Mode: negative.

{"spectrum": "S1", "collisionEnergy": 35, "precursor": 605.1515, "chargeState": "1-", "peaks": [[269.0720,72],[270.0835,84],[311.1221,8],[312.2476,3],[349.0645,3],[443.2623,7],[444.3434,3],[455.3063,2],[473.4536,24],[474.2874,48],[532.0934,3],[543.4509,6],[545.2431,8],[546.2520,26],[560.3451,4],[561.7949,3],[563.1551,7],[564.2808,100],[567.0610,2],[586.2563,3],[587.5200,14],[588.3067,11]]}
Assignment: Ion formula probably C28H29O15-. This scan alone may not settle the call. Much of the strong signal is not assigned to this ion. tR 5518 s.

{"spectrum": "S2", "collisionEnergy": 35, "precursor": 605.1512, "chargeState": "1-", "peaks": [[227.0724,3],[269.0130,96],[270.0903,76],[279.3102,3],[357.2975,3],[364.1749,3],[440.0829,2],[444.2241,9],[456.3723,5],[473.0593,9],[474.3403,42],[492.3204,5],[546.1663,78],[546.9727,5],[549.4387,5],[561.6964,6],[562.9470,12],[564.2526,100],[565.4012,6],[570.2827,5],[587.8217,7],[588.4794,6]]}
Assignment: Ion formula probably C28H29O15-. This scan alone may not settle the call. Much of the strong signal is not assigned to this ion. tR 5521 s.

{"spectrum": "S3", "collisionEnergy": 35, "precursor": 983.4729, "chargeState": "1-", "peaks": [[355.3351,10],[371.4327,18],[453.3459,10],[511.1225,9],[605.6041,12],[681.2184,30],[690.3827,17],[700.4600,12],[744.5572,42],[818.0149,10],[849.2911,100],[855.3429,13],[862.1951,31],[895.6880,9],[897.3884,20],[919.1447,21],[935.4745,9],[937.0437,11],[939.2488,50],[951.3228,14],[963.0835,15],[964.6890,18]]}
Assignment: Ion formula probably C47H75F3O16P-. This ion alone may not settle the call. Much of the strong signal is not assigned to this ion. tR 5524 s.

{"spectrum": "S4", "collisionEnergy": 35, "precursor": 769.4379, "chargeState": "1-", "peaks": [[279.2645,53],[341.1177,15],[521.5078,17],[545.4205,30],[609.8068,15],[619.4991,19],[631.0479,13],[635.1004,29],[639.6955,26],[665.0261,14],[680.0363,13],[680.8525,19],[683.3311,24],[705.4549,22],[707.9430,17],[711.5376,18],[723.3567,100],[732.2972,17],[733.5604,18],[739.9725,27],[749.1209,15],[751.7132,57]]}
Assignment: Ion formula probably C40H65O14-. Much of the strong signal is not assigned to this ion. tR 5526 s.

{"spectrum": "S5", "collisionEnergy": 35, "precursor": 563.1409, "peaks": [[269.0150,100,"C7H9O11-"],[311.0803,3],[413.1091,3],[431.1273,22],[443.2405,4],[519.4325,3],[544.7634,4],[545.6189,2]]}
Assignment: Ion formula probably C26H27O14-. The spectrum may be mixed. tR 5535 s.

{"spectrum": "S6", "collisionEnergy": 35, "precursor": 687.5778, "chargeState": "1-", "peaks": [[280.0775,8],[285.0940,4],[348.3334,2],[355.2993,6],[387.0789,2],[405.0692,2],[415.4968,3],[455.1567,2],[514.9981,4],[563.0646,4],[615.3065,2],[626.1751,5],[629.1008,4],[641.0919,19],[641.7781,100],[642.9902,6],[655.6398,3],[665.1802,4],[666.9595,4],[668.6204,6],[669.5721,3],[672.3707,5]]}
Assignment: Ion formula probably C40H79O8-. Much of the strong signal is not assigned to this ion. tR 5535 s.

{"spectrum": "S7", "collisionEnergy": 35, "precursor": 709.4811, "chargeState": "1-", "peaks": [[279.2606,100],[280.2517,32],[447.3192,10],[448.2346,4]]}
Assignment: Ion formula probably C40H70O8P-. This scan alone may not settle the call. Much of the strong signal is not assigned to this ion. tR 5537 s.

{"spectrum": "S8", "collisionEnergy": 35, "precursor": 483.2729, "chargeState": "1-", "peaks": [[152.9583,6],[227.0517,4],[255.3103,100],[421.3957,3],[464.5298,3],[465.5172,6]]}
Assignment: Ion formula probably C22H44O9P-. This scan alone may not settle the call. Much of the strong signal is not assigned to this ion. tR 5540 s.

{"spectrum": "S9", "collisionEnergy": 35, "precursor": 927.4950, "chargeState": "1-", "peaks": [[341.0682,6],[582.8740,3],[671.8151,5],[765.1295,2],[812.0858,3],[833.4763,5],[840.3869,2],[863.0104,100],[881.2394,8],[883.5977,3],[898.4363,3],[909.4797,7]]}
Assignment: Ion formula probably C47H75O18-. Much of the strong signal is not assigned to this ion. tR 5541 s.

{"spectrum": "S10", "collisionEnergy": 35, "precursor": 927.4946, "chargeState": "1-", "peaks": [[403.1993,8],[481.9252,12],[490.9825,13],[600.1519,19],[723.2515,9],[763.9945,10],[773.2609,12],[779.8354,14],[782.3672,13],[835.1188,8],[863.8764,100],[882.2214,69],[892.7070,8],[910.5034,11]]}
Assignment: Ion formula probably C47H75O18-. Much of the strong signal is not assigned to this ion. tR 5547 s.

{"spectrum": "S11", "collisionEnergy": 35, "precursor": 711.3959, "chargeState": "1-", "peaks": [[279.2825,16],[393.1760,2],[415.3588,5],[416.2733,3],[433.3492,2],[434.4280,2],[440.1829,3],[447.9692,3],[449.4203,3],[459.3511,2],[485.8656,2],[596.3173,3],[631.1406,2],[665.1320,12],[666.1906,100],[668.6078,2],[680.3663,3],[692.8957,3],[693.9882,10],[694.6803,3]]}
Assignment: Ion formula probably C37H59O13-. Much of the strong signal is not assigned to this ion. tR 5550 s.

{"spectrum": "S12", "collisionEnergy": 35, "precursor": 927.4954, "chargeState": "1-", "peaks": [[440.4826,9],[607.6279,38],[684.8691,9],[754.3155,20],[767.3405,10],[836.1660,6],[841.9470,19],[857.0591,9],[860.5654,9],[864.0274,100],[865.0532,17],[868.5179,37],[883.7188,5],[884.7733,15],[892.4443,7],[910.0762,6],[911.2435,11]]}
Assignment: Ion formula probably C47H75O18-. This scan alone may not settle the call. Much of the strong signal is not assigned to this ion. tR 5550 s.

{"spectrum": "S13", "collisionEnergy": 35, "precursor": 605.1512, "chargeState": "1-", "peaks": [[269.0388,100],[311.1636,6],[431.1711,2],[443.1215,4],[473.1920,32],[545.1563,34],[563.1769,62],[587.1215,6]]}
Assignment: Ion formula probably C28H29O15-. tR 5552 s.

{"spectrum": "S14", "collisionEnergy": 35, "precursor": 881.4913, "peaks": [[281.0389,9],[282.9919,8],[293.3333,14],[379.1113,66,"C29H15O-"],[397.2185,52,"C28H29O2-"],[415.2821,35],[469.1470,9],[529.4446,9],[531.1013,18,"C21H23O16-"],[603.2188,100],[609.4899,9,"C40H65O4-"],[621.3270,65,"C33H49O11-"],[630.9788,20],[645.4734,5,"C39H65O7-"],[657.2817,9],[793.6298,10],[794.4048,8],[821.0947,10],[825.6444,8],[853.3555,12],[856.5909,7],[863.4572,12]]}
Assignment: Ion formula probably C46H73O16-. This ion alone may not settle the call. tR 5555 s.

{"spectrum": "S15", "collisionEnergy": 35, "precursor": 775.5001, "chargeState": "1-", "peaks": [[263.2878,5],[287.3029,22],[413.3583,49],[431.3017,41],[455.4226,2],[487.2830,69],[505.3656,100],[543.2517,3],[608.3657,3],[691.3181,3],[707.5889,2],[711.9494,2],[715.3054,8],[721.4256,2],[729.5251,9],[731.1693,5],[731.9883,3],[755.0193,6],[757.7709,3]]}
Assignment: Ion formula probably C44H71O11-. This scan alone may not settle the call. tR 5559 s.

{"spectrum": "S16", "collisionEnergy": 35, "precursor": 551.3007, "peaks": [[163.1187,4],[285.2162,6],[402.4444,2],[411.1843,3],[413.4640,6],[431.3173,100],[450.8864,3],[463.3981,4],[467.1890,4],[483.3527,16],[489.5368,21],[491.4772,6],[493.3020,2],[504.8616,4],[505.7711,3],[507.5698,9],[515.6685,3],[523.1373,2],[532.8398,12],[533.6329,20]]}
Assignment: Formula candidates: C33H43O7- (score 0.22, explains 18%). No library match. tR 5563 s.

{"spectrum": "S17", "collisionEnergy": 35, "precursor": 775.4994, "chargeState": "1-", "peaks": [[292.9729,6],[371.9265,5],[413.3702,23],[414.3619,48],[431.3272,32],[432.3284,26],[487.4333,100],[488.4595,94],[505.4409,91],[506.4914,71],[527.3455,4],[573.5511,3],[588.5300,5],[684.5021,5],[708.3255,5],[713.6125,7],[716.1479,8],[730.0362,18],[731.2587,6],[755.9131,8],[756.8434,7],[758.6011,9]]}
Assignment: Ion formula probably C44H71O11-. This scan alone may not settle the call. tR 5564 s.

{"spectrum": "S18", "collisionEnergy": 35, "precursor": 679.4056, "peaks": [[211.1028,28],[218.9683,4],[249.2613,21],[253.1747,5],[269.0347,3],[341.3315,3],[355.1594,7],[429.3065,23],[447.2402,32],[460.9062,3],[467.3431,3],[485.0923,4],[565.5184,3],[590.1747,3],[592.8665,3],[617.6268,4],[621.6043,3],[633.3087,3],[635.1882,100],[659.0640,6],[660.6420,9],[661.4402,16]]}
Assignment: Ion formula probably C37H59O11-. Much of the strong signal is not assigned to this ion. tR 5565 s.

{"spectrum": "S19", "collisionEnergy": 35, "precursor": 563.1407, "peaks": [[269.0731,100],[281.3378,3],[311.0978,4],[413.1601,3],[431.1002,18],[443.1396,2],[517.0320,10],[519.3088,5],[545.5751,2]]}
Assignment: Ion formula probably C26H27O14-. This scan alone may not settle the call. Much of the strong signal is not assigned to this ion. The spectrum may be mixed. tR 5566 s.

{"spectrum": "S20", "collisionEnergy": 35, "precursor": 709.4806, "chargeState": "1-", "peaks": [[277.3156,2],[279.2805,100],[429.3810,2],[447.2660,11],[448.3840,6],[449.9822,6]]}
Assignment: Ion formula probably C40H70O8P-. This scan alone may not settle the call. Much of the strong signal is not assigned to this ion. tR 5572 s.

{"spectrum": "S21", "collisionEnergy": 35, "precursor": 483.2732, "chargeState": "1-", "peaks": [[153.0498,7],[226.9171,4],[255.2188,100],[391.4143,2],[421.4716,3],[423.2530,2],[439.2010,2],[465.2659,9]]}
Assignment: Ion formula probably C22H44O9P-. This scan alone may not settle the call. Much of the strong signal is not assigned to this ion. tR 5576 s.

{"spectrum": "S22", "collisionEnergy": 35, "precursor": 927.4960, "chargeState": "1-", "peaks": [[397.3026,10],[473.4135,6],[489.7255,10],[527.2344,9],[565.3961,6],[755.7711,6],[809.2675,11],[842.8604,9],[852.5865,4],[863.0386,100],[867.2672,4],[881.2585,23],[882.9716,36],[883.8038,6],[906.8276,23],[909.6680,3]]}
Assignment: Ion formula probably C47H75O18-. This scan alone may not settle the call. Much of the strong signal is not assigned to this ion. tR 5578 s.

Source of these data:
Listed for the study as a whole: Petroselinum crispum, blank sample
Acquired on: LTQ-FT (Thermo Fisher Scientific)
Run details: tissue: shoot; cultivar: Paramount; organism: Petroselinum crispum; treatment: greenhouse grown
Title: LC-MS analysis of parsley
